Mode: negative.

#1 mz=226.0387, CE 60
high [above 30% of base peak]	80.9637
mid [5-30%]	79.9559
Likely inorganic or metal-containing ion. Confidence 0.65. It comes off at 86 s.

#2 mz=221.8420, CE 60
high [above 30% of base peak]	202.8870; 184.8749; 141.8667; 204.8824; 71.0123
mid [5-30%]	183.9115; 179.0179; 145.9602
Likely inorganic or metal-containing ion. Confidence 0.65. It comes off at 88 s.

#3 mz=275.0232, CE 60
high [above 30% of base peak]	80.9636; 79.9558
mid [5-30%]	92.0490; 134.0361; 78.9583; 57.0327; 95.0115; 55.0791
Tentative composition C10H11O7S-. Much of the strong signal is not assigned to this ion. It comes off at 193 s.

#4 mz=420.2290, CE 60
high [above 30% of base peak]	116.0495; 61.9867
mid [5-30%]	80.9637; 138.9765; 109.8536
Tentative composition C25H30N3O3-. Much of the strong signal is not assigned to this ion. It comes off at 304 s.

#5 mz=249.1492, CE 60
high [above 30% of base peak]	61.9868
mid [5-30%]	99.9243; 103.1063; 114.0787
Tentative composition C15H21O3-. Much of the strong signal is not assigned to this ion. It comes off at 420 s.

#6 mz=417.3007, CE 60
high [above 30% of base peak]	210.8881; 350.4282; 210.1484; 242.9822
Tentative composition C26H41O4-. Much of the strong signal is not assigned to this ion. It comes off at 500 s.

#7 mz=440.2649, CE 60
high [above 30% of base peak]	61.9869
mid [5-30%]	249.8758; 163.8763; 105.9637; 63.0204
Tentative composition C23H38NO7-. It comes off at 533 s.

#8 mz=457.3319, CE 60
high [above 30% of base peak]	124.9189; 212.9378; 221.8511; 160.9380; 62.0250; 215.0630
Tentative composition C29H45O4-. Much of the strong signal is not assigned to this ion. It comes off at 574 s.

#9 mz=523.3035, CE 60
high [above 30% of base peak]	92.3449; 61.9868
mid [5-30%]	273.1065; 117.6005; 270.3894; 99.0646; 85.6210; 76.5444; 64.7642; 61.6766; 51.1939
Tentative composition C30H44NaO6-. This ion alone may not settle the call. Much of the strong signal is not assigned to this ion. It comes off at 583 s.

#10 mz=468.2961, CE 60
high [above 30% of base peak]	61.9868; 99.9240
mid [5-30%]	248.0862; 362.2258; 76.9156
Tentative composition C25H42NO7-. Much of the strong signal is not assigned to this ion. It comes off at 604 s.

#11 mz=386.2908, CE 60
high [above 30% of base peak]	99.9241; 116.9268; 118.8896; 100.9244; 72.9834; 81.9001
Tentative composition C21H40NO5-. This ion alone may not settle the call. Much of the strong signal is not assigned to this ion. It comes off at 628 s.

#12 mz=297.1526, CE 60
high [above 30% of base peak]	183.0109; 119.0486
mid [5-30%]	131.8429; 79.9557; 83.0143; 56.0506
Small ions: 83.0143 C4H3O2-, 56.0506 C3H6N-. It comes off at 649 s.

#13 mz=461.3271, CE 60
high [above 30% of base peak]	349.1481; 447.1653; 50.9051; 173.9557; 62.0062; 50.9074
Tentative composition C28H45O5-. Much of the strong signal is not assigned to this ion. It comes off at 653 s.

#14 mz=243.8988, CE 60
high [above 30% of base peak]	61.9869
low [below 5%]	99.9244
Likely inorganic or metal-containing ion. Confidence 0.65. It comes off at 677 s.

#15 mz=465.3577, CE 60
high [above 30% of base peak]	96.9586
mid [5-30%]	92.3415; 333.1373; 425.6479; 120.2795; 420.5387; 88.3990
Tentative composition C28H49O5-. This ion alone may not settle the call. Much of the strong signal is not assigned to this ion. It comes off at 707 s.

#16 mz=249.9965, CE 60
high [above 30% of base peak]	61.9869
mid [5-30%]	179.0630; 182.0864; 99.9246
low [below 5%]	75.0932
Likely inorganic or metal-containing ion. Confidence 0.65. It comes off at 745 s.

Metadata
Sample origin: Rattus norvegicus
MS platform: Thermo Q Exactive Orbitrap
This injection: dose: 0.315 g/kg body weight; health: CCl4-induced liver fibrosis; material: feces; time: 2 weeks; treatment: Rhododendron molle extract; concentration: 0.315g/kg (body weight)
Dataset: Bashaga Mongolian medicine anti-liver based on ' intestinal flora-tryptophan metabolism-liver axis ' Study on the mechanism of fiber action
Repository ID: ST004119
